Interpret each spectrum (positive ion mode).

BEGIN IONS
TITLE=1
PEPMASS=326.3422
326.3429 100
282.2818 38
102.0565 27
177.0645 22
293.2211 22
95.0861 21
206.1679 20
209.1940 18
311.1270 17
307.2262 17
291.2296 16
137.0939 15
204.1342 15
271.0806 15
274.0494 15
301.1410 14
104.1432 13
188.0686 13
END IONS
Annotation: Small ions: 102.0565 C4H8NO2+, 95.0861 C7H11+. Formula: undetermined. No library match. It comes off at 338 s.

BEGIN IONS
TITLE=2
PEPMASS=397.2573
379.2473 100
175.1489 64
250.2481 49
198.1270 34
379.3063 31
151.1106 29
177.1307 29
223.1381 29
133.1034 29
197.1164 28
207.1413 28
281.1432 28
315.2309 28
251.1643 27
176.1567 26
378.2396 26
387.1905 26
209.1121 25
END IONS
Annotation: Best ion formula, uncertain: C22H37O6+. The call may need more than this one scan. It comes off at 340 s.

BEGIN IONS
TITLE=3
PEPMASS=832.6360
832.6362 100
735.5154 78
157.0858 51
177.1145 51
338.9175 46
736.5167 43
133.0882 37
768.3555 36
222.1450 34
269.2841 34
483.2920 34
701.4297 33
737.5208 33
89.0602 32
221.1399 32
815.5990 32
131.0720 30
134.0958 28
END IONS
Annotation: Small ions: 89.0602 C4H9O2+. Formula: undetermined. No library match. It comes off at 468 s.

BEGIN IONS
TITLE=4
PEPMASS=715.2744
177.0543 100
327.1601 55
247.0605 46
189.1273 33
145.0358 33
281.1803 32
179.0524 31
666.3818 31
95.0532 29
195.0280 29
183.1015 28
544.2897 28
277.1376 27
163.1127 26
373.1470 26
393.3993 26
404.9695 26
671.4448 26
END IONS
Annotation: Best ion formula, uncertain: C40H43O12+. This scan alone may not settle the call. It comes off at 317 s.

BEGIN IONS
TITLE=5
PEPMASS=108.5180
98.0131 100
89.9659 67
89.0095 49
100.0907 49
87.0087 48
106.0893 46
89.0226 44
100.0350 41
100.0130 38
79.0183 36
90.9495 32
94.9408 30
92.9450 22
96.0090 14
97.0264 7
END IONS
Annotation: Formula: undetermined. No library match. It comes off at 599 s.

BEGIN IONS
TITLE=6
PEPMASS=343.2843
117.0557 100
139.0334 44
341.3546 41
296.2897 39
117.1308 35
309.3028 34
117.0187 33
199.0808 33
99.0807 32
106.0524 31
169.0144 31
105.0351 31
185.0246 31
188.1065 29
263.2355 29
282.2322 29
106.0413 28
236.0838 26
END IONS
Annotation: Formula: undetermined. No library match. It comes off at 391 s.

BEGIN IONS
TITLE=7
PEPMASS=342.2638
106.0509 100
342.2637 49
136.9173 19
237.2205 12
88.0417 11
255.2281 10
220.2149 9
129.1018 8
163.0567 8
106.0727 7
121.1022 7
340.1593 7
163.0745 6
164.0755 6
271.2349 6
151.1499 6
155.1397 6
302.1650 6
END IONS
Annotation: Best ion formula, uncertain: C19H36NO4+. Confidence 0.81. It comes off at 333 s.
Peak formulas, by exact mass: m/z 342.2637 C19H36NO4+ precursor; m/z 237.2205 C16H29O+; m/z 163.0745 C10H11O2+; m/z 151.1499 C11H19+; m/z 121.1022 C9H13+; m/z 106.0509 C3H8NO3+

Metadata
Organism: Homo sapiens
Instrument: maXis
This injection: time: Week 8; material: skin swab, chest; method: reverse phase C18, positive ESI, Maxis Impact II; clinical group: healthy
Data set: Lululemon clothes study
Keywords: clothes, beauty
